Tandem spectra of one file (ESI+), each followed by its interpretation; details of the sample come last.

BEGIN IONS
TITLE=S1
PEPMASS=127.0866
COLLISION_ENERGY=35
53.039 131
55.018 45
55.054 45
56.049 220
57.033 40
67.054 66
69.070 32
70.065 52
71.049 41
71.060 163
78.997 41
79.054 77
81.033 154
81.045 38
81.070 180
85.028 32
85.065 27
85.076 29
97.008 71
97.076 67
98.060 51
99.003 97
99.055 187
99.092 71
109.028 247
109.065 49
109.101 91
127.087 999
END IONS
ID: Neutral losses: C2H4 to 99.055. Ion formula probably C6H11N2O+. Estimated probability 0.75. The spectrum may be mixed. RT 139 s.

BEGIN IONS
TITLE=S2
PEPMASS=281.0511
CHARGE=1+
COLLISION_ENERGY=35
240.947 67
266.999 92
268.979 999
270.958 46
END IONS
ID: Reads as inorganic or metal-containing ion. Estimated probability 0.80. RT 137 s.

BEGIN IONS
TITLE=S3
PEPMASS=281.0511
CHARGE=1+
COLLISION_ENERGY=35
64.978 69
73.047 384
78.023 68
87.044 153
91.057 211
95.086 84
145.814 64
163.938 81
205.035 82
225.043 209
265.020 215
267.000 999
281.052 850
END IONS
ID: Reads as siloxane background ion. Estimated probability 0.95. RT 141 s.

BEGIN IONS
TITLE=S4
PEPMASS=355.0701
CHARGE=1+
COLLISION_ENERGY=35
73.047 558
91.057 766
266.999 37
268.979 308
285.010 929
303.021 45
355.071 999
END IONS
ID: Reads as siloxane background ion. Estimated probability 0.95. RT 141 s.

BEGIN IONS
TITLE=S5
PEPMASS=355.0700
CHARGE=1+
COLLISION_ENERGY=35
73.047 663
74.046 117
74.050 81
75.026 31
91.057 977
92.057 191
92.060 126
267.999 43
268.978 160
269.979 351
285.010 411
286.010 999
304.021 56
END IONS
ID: Reads as siloxane background ion. A better scan would help confirm this. Estimated probability 0.93. RT 141 s.

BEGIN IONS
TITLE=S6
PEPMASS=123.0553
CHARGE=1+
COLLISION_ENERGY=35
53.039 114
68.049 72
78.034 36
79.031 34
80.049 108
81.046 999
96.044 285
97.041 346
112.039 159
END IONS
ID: Neutral losses: HCN to 96.044, HNCO to 80.049. Ion formula C6H7N2O+; adduct and structure open. Much of the strong signal is not assigned to this ion. RT 137 s.

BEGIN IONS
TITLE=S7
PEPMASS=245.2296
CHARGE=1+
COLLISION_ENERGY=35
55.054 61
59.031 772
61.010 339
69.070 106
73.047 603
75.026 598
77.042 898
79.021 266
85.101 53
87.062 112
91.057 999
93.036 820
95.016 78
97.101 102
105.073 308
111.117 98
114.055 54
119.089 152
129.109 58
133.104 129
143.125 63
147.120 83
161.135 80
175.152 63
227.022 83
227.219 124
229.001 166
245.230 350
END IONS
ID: Neutral losses: H2O to 227.219. By mass alone: 85.101 C6H13+. RT 140 s.

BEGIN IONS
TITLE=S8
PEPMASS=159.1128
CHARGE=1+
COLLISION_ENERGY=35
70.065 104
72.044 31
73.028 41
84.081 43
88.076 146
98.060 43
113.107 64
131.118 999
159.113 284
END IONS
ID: Neutral losses: CO to 131.118. Fragments: 131.118 C6H15N2O+, 88.076 C4H10NO+. [M+H]+ of C7H14N2O2, probably 4-(2-hydroxyethyl)piperazine-1-carbaldehyde, O=CN1CCN(CCO)CC1. Estimated probability 0.73. RT 141 s.
Structure candidates for C7H14N2O2 [M+H]+, most likely first: 4-(2-hydroxyethyl)piperazine-1-carbaldehyde, O=CN1CCN(CCO)CC1 0.73; 1-(2-hydroxyethyl)-3-methylpiperazin-2-one, CC1NCCN(CCO)C1=O 0.03; something else 0.24

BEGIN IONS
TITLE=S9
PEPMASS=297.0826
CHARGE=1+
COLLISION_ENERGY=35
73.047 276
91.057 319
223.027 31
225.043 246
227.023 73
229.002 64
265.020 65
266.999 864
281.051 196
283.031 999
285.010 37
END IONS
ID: Reads as siloxane background ion. Estimated probability 0.95. RT 140 s.

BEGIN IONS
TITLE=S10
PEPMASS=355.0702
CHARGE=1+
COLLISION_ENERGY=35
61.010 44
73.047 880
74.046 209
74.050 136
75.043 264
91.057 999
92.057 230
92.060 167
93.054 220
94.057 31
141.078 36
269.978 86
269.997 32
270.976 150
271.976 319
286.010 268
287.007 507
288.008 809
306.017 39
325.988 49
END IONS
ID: Reads as siloxane background ion. A better scan would help confirm this. Estimated probability 0.93. RT 138 s.

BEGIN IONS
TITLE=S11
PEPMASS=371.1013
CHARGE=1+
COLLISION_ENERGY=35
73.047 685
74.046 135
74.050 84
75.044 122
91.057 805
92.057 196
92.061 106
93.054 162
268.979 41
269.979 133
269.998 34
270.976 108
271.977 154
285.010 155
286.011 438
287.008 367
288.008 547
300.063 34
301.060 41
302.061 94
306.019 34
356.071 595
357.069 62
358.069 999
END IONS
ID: Reads as metal adduct ion. Estimated probability 0.50. RT 140 s.

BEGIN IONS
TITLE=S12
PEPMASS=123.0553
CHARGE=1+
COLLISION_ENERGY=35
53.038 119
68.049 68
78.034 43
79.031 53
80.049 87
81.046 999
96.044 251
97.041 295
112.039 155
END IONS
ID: Neutral losses: HCN to 96.044. Ion formula C6H7N2O+; adduct and structure open. Much of the strong signal is not assigned to this ion. RT 141 s.

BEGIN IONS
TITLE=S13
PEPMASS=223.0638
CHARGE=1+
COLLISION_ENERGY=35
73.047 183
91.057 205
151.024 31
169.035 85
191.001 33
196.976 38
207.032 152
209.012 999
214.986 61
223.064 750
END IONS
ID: Reads as metal adduct ion. Estimated probability 0.55. RT 139 s.

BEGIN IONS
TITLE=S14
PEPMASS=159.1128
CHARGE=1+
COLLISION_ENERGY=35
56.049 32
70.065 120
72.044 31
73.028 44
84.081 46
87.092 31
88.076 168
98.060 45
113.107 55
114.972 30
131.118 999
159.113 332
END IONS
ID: Neutral losses: CO to 131.118. [M+H]+ of C7H14N2O2, probably 4-(2-hydroxyethyl)piperazine-1-carbaldehyde, O=CN1CCN(CCO)CC1. Estimated probability 0.73. RT 137 s.
Structure candidates for C7H14N2O2 [M+H]+, most likely first: 4-(2-hydroxyethyl)piperazine-1-carbaldehyde, O=CN1CCN(CCO)CC1 0.73; 1-(2-hydroxyethyl)-3-methylpiperazin-2-one, CC1NCCN(CCO)C1=O 0.03; something else 0.24

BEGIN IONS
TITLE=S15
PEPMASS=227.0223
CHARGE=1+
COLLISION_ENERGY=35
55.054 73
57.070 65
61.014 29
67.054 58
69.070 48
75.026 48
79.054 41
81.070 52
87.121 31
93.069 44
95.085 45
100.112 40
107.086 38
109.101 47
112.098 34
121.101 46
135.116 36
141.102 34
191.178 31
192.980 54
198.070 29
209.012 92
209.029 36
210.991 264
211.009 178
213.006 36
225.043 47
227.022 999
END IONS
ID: Neutral losses: H2O to 209.012. By mass alone: 79.054 C6H7+, 69.070 C5H9+, 67.054 C5H7+, 57.070 C4H9+, 55.054 C4H7+. RT 137 s.

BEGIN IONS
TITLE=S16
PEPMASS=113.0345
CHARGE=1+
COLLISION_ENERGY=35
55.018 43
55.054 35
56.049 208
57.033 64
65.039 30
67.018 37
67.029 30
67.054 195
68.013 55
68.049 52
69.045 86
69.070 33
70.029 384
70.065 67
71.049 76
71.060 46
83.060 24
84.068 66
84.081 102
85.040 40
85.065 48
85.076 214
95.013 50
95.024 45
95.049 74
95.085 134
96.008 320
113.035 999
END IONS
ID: Neutral losses: NH3 to 96.008, HNCO to 70.029. Fragments: 96.008 C4H2NO2+, 70.029 C3H4NO+, 69.045 C3H5N2+, 57.033 C3H5O+. [M+H]+ of C4H4N2O2; best candidate, uncertain: Uracil, O=c1cc[nH]c(=O)[nH]1. The spectrum may be mixed. RT 139 s.

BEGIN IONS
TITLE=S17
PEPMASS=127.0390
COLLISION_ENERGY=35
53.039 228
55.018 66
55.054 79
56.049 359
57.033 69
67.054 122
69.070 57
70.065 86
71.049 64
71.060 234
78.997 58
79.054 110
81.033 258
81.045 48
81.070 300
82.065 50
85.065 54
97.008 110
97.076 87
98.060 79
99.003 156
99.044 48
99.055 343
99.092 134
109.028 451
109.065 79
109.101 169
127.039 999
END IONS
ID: Neutral losses: H2O to 109.028, CH2O2 to 81.033, C2H2O3 to 53.039. By mass alone: 109.028 C6H5O2+, 81.033 C5H5O+, 79.054 C6H7+, 67.054 C5H7+, 57.033 C3H5O+, 55.054 C4H7+, 55.018 C3H3O+, 53.039 C4H5+. The spectrum may be mixed. RT 137 s.

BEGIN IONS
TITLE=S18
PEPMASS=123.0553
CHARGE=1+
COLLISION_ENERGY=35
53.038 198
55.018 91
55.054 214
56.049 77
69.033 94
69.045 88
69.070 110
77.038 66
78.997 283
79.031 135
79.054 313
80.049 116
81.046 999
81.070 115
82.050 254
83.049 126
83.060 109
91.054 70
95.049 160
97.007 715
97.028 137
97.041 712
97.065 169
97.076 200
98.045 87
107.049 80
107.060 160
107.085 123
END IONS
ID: Neutral losses: HNCO to 80.049. Ion formula C6H7N2O+; adduct and structure open. Much of the strong signal is not assigned to this ion. RT 138 s.

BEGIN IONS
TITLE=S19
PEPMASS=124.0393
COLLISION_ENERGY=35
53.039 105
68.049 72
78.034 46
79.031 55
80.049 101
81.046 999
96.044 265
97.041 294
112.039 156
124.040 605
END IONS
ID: C6H6NO2+; most likely C6H5NO2 as [M+H]+. No structure assigned. The spectrum may be mixed. RT 138 s.

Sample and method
Organism: Homo sapiens
Instrument: Thermo Orbitrap Fusion Lumos Tribrid
Clinical group: leukemia
Material: pre-infusion CD19 CAR-T cells
Method: reversed-phase positive mode
Sample: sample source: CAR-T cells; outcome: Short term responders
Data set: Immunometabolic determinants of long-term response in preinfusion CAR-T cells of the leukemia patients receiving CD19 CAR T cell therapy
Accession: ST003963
